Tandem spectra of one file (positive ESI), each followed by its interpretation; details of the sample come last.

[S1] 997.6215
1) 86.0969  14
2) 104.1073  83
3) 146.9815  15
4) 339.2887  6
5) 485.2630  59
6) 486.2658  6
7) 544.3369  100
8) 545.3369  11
By mass alone: 104.1073 C5H14NO+, 86.0969 C5H12N+. Possible markers: 104.1073 (choline). It comes off at 247 s.

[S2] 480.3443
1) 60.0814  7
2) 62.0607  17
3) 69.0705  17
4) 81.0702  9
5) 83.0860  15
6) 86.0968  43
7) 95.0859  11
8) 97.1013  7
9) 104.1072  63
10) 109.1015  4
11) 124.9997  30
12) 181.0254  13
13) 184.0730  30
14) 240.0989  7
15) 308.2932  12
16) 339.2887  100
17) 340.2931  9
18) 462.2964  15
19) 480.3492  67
By mass alone: 104.1072 C5H14NO+, 97.1013 C7H13+, 95.0859 C7H11+, 86.0968 C5H12N+, 83.0860 C6H11+, 81.0702 C6H9+, 69.0705 C5H9+, 62.0607 C2H8NO+, 60.0814 C3H10N+. Possible markers: 104.1072 (choline). It comes off at 251 s.

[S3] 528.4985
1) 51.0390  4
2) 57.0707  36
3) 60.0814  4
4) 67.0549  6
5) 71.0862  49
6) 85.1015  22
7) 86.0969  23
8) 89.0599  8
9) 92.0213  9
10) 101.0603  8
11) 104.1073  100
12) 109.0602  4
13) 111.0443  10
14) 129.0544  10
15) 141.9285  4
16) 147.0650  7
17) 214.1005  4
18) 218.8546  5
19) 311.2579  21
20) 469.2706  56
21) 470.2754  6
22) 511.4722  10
Tentative composition C32H66NO4+. This spectrum alone may not be enough to confirm it. Confidence 0.79. It comes off at 264 s.
Assigned peaks: 511.4722 = C32H63O4+ (loss of NH3); 147.0650 = C6H11O4+; 129.0544 = C6H9O3+; 111.0443 = C6H7O2+; 101.0603 = C5H9O2+; 85.1015 = C6H13+; 71.0862 = C5H11+; 67.0549 = C5H7+; 57.0707 = C4H9+

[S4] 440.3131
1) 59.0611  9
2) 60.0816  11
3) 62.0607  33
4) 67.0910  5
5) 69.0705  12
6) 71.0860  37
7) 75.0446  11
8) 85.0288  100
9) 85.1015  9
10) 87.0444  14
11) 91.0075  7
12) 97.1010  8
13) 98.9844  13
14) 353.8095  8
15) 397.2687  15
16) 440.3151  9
Ranked ion formulas (unconfirmed): C21H47NO6P+ 0.85. Assuming C21H47NO6P+: main product ions: 98.9844 H4O4P+, 97.1010 C7H13+, 87.0444 C4H7O2+, 85.1015 C6H13+, 85.0288 C4H5O2+, 75.0446 C3H7O2+, 71.0860 C5H11+, 69.0705 C5H9+, 62.0607 C2H8NO+, 60.0816 C3H10N+. It comes off at 279 s.

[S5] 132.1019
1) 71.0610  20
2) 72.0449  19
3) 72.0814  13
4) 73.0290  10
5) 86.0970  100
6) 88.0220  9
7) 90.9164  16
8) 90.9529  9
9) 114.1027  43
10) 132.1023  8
Likely formula C6H13NO2 ([M+H]+, ion C6H14NO2+). Confidence 0.82. It comes off at 281 s.
Assigned peaks: 132.1023 = C6H14NO2+ (precursor); 86.0970 = C5H12N+ (loss of CH2O2); 73.0290 = C3H5O2+ (loss of C3H9N); 72.0814 = C4H10N+ (loss of C2H4O2); 72.0449 = C3H6NO+ (loss of C3H8O)
Structure candidates for C6H13NO2 [M+H]+, most likely first: Leucine, CC(C)CC(N)C(=O)O 0.09; Norleucine, CCCCC(N)C(=O)O 0.05; Isoleucine, CCC(C)C(N)C(=O)O 0.05; none of these 0.81

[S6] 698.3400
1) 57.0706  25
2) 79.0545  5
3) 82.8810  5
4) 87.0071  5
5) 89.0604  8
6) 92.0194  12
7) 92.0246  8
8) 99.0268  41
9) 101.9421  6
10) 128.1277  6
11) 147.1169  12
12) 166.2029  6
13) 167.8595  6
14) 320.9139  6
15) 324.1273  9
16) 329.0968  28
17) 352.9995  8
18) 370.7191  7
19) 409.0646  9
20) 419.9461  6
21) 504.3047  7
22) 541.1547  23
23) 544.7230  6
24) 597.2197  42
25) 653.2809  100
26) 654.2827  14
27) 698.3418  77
By mass alone: 147.1169 C11H15+, 92.0246 C4H2N3+, 89.0604 C4H9O2+. It comes off at 315 s.

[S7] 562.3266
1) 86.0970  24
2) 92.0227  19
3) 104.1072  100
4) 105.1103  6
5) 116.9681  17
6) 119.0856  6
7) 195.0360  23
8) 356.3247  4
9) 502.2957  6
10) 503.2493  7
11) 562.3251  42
Tentatively the lipid LPC 18:0 (C26H54NO7P, [M+K]+). Confidence 0.53. It comes off at 318 s.
Assigned peaks: 562.3251 = C26H54KNO7P+ (precursor); 119.0856 = C9H11+; 104.1072 = C5H14NO+; 86.0970 = C5H12N+

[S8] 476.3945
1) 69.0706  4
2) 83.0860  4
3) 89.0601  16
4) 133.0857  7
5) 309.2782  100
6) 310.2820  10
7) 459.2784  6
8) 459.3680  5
The ion is C26H54NO6+. Much of the strong signal is not assigned to this ion. It comes off at 351 s.

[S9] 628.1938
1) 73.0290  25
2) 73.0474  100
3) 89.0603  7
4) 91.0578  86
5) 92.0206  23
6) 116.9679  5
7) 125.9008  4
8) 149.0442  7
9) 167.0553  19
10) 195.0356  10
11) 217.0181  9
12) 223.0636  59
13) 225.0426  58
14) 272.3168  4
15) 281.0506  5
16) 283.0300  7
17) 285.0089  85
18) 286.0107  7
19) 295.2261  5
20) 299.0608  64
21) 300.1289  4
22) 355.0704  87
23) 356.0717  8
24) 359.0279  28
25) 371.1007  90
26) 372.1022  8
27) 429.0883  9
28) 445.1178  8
Likely siloxane background ion. Confidence 0.95. It comes off at 368 s.

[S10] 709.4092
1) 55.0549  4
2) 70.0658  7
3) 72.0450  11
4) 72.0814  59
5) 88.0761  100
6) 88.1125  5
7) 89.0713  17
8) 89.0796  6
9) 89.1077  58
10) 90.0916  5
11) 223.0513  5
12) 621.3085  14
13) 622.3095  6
By mass alone: 90.0916 C4H12NO+, 89.1077 C4H13N2+, 89.0713 C3H9N2O+, 88.1125 C5H14N+, 88.0761 C4H10NO+, 72.0814 C4H10N+, 72.0450 C3H6NO+, 70.0658 C4H8N+. It comes off at 422 s.

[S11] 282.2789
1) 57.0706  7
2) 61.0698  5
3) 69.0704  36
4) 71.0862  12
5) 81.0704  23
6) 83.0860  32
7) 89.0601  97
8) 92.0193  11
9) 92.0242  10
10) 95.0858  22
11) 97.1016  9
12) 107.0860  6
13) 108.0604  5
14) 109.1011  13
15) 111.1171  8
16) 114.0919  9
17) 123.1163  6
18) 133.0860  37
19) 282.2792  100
The ion is C18H36NO+. It comes off at 433 s.

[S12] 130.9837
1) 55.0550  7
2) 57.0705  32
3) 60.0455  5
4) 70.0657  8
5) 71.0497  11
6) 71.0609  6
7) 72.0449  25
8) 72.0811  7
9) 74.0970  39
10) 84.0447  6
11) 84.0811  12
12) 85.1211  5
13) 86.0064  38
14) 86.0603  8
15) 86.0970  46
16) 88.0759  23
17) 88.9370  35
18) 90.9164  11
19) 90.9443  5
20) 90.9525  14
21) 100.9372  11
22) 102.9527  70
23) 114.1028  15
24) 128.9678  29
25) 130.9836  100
Mass differences fit C2H4 to 102.9527, C3H6 to 88.9370. It comes off at 465 s.

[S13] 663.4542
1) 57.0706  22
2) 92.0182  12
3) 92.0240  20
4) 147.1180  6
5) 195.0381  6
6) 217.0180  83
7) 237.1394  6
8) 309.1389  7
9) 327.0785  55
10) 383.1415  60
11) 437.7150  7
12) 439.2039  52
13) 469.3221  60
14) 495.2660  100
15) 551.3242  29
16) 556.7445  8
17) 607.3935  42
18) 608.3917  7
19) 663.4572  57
Tentatively Tris(2,4-di-tert-butylphenyl)phosphate, CC(C)(C)c1ccc(OP(=O)(Oc2ccc(C(C)(C)C)cc2C(C)(C)C)Oc2ccc(C(C)(C)C)cc2C(C)(C)C)c(C(C)(C)C)c1 or a related isomer (C42H63O4P, [M+H]+). Confidence 0.67. It comes off at 524 s.
Assigned peaks: 663.4572 = C42H64O4P+ (precursor); 607.3935 = C38H56O4P+ (loss of C4H8); 495.2660 = C30H40O4P+; 439.2039 = C26H32O4P+; 383.1415 = C22H24O4P+; 327.0785 = C18H16O4P+; 147.1180 = C11H15+; 57.0706 = C4H9+
Structure candidates for C42H63O4P [M+H]+, most likely first: Tris(2,4-di-tert-butylphenyl)phosphate, CC(C)(C)c1ccc(OP(=O)(Oc2ccc(C(C)(C)C)cc2C(C)(C)C)Oc2ccc(C(C)(C)C)cc2C(C)(C)C)c(C(C)(C)C)c1 0.44; tris(3,5-ditert-butylphenyl) phosphate, CC(C)(C)c1cc(OP(=O)(Oc2cc(C(C)(C)C)cc(C(C)(C)C)c2)Oc2cc(C(C)(C)C)cc(C(C)(C)C)c2)cc(C(C)(C)C)c1 0.05; none of these 0.51

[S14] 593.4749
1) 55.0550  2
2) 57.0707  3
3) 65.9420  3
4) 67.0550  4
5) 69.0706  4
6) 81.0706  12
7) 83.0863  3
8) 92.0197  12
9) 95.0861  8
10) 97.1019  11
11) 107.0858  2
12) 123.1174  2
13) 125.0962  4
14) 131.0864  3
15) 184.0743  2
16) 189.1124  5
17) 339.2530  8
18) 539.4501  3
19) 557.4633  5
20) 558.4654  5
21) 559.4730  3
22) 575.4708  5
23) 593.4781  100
By mass alone: 125.0962 C8H13O+, 123.1174 C9H15+, 107.0858 C8H11+, 97.1019 C7H13+, 95.0861 C7H11+, 69.0706 C5H9+. It comes off at 536 s.

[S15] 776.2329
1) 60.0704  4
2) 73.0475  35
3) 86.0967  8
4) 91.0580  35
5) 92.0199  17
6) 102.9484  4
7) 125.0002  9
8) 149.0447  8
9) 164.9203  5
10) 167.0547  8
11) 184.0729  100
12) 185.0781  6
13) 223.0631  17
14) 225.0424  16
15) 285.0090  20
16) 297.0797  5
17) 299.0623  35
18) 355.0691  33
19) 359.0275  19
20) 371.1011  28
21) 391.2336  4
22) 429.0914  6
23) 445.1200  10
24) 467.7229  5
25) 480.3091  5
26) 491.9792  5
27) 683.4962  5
Likely siloxane background ion. Confidence 0.95. It comes off at 567 s.

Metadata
Mass spectrometer: Q-Exactive MS
Study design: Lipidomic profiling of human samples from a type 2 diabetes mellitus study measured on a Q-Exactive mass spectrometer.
Run type: pooled QC
Study: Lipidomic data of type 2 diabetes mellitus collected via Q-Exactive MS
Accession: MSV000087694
